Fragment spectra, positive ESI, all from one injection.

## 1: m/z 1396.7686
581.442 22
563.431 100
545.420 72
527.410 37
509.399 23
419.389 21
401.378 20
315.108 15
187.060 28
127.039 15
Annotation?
Low-mass fragments fit 127.039 C6H7O3+. Retention 5.9 min.

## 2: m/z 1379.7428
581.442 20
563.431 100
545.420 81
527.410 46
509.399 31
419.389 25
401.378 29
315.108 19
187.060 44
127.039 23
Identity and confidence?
Low-mass fragments fit 127.039 C6H7O3+. Retention 5.9 min.

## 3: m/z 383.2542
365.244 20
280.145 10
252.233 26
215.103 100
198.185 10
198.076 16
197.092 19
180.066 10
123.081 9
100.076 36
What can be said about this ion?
Best ion formula, uncertain: C20H35N2O5+. (p = 0.65). Retention 5.9 min.
Peak assignments: m/z 100.076 C5H10NO+ | m/z 123.081 C8H11O+ | m/z 180.066 C9H10NO3+ | m/z 197.092 C9H13N2O3+ | m/z 198.076 C9H12NO4+ | m/z 198.185 C12H24NO+ | m/z 215.103 C9H15N2O4+ | m/z 252.233 C16H30NO+ | m/z 365.244 C20H33N2O4+ loss of H2O

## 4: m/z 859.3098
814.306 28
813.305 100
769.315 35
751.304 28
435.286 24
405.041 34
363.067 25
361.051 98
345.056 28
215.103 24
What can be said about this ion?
Mass differences fit CH2O2 to 813.305. Retention 6.0 min.

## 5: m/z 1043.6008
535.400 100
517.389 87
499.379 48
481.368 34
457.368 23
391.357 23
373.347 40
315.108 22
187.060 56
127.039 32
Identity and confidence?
Low-mass fragments fit 127.039 C6H7O3+. Retention 6.1 min.

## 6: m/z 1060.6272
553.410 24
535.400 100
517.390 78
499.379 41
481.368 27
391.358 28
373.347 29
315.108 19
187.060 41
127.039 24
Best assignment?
Low-mass fragments fit 127.039 C6H7O3+. Retention 6.1 min.

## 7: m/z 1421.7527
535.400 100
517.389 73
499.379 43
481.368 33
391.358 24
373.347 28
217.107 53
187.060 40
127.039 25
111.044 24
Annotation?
Low-mass fragments fit 127.039 C6H7O3+, 111.044 C6H7O2+. Retention 6.1 min.

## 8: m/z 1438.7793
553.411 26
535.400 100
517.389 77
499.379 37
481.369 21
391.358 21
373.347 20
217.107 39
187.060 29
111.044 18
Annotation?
Low-mass fragments fit 111.044 C6H7O2+. Retention 6.2 min.

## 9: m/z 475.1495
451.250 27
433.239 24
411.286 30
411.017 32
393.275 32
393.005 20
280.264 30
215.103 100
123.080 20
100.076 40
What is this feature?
Low-mass fragments fit 123.080 C8H11O+, 100.076 C5H10NO+. Retention 6.3 min.

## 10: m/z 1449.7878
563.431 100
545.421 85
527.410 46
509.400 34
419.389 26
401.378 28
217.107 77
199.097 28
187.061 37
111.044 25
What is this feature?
Best ion formula, uncertain: C71H109N12O20+. This scan alone may not settle the call. (p = 0.73). Retention 6.3 min.
Peak assignments: m/z 111.044 C6H7O2+ | m/z 187.061 C8H11O5+ | m/z 199.097 C10H15O4+ | m/z 217.107 C10H17O5+ | m/z 401.378 C28H49O+ | m/z 419.389 C28H51O2+ | m/z 509.400 C34H53O3+

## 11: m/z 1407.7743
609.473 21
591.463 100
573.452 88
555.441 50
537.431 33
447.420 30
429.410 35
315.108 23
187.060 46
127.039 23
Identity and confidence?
Low-mass fragments fit 127.039 C6H7O3+. Retention 6.4 min.

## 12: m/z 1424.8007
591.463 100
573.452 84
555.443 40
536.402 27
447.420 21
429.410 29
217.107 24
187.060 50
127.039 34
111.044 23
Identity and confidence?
Low-mass fragments fit 127.039 C6H7O3+, 111.044 C6H7O2+. Retention 6.4 min.

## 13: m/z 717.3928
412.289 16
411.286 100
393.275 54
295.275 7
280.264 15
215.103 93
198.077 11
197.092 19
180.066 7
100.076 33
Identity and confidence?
Tentative formulas, best first: C33H57N4O13+ (score 0.09, explains 87%). Low-mass fragments fit 100.076 C5H10NO+. Retention 6.4 min.

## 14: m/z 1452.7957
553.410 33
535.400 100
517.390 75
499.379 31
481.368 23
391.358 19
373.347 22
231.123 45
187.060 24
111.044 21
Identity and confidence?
Low-mass fragments fit 111.044 C6H7O2+. Retention 6.4 min.

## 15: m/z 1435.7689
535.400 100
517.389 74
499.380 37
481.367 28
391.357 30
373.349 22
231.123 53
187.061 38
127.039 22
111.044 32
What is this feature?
Low-mass fragments fit 127.039 C6H7O3+, 111.044 C6H7O2+. Retention 6.4 min.

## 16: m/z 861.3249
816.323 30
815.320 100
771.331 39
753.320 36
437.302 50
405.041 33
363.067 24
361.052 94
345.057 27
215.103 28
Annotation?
Mass differences fit CH2O2 to 815.320. Retention 6.5 min.

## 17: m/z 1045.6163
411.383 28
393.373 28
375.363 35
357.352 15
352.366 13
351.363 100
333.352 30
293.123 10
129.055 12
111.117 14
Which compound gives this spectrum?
Low-mass fragments fit 129.055 C6H9O3+, 111.117 C8H15+. Retention 6.7 min.

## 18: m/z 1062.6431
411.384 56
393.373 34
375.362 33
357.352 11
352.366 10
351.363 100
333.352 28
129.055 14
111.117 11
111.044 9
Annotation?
Low-mass fragments fit 129.055 C6H9O3+, 111.117 C8H15+, 111.044 C6H7O2+. Retention 6.7 min.

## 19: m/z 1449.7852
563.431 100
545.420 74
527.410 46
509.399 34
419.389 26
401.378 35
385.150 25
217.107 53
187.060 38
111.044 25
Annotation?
Low-mass fragments fit 111.044 C6H7O2+. Retention 6.8 min.

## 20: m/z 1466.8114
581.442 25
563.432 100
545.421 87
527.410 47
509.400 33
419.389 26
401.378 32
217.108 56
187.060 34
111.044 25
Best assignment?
Low-mass fragments fit 111.044 C6H7O2+. Retention 6.9 min.

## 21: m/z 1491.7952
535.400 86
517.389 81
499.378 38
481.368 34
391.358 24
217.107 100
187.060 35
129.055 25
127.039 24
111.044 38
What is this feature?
Low-mass fragments fit 129.055 C6H9O3+, 127.039 C6H7O3+, 111.044 C6H7O2+. Retention 6.9 min.

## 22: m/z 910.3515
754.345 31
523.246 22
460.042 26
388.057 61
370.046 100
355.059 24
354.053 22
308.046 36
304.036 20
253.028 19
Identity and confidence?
No annotation. Retention 6.9 min.

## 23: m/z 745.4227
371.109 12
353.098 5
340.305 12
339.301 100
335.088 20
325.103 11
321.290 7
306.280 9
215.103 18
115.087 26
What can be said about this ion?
Tentative formulas, best first: C35H61N4O13+ (score 0.16, explains 94%). Low-mass fragments fit 115.087 C5H11N2O+. Retention 7.1 min.

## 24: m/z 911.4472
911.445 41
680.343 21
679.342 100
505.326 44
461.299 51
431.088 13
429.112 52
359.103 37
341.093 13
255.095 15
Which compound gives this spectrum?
No annotation. Retention 7.1 min.

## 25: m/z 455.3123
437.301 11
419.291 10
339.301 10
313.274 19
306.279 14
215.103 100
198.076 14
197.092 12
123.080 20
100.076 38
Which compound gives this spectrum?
Tentative formulas, best first: C24H43N2O6+ (score 0.83, explains 81%). The first would be C24H42N2O6 as [M+H]+. Under C24H43N2O6+: main product ions: 437.301 C24H41N2O5+, 419.291 C24H39N2O4+, 339.301 C20H39N2O2+, 313.274 C19H37O3+, 306.279 C20H36NO+, 215.103 C9H15N2O4+, 198.076 C9H12NO4+, 197.092 C9H13N2O3+, 123.080 C8H11O+, 100.076 C5H10NO+. Mass differences fit H2O to 437.301, 2 H2O to 419.291. Retention 7.1 min.

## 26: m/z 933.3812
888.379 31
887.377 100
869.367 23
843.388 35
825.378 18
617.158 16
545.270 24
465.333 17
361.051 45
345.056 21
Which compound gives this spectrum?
Mass differences fit CH2O2 to 887.377, CH2O2 + H2O to 869.367. Retention 7.2 min.

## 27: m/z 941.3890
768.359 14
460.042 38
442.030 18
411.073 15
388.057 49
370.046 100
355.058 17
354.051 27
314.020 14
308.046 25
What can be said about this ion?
No confident match or formula. Retention 7.2 min.

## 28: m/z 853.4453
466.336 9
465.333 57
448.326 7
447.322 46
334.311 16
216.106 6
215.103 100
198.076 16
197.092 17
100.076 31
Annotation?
Low-mass fragments fit 100.076 C5H10NO+. Retention 7.3 min.

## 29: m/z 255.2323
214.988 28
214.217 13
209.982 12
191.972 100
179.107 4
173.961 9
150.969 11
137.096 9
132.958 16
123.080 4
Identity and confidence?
Likely formula C16H30O2 ([M+H]+, ion C16H31O2+). Some main peaks are unassigned, so the spectrum may be mixed. Retention 7.3 min.

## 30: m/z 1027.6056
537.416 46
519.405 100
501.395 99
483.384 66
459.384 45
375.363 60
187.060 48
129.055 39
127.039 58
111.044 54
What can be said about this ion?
Low-mass fragments fit 129.055 C6H9O3+, 127.039 C6H7O3+, 111.044 C6H7O2+. Retention 7.3 min.

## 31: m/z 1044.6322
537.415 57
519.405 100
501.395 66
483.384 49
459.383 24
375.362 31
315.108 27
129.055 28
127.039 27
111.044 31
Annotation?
Low-mass fragments fit 129.055 C6H9O3+, 127.039 C6H7O3+, 111.044 C6H7O2+. Retention 7.3 min.

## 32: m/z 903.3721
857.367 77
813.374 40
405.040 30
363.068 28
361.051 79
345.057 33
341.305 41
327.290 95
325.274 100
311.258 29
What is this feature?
Mass differences fit CH2O2 to 857.367. Retention 7.4 min.

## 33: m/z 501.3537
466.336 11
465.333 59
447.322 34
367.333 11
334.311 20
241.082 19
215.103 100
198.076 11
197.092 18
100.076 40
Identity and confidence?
Likely formula C26H48N2O7 ([M+H]+, ion C26H49N2O7+). (p = 0.87). Retention 7.4 min.
Peak assignments: m/z 100.076 C5H10NO+ | m/z 197.092 C9H13N2O3+ | m/z 198.076 C9H12NO4+ | m/z 215.103 C9H15N2O4+ | m/z 241.082 C10H13N2O5+ | m/z 334.311 C22H40NO+ | m/z 367.333 C22H43N2O2+ | m/z 447.322 C26H43N2O4+ loss of 3 H2O | m/z 465.333 C26H45N2O5+ loss of 2 H2O

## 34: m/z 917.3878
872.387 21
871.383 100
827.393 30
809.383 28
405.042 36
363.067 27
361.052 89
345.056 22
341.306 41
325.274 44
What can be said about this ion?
Mass differences fit CH2O2 to 871.383. Retention 7.6 min.

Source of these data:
Source: Chryseobacterium sp. YR221
Instrument: Q Exactive
Sample metadata: strain: Chryseobacterium sp. YR221; method: C18 reverse phase, positive mode, Q Exactive; extract: methanol-water (1:1); material: culture supernatant; medium: R2A
Study: Populus trees 153 microbial isolates
MassIVE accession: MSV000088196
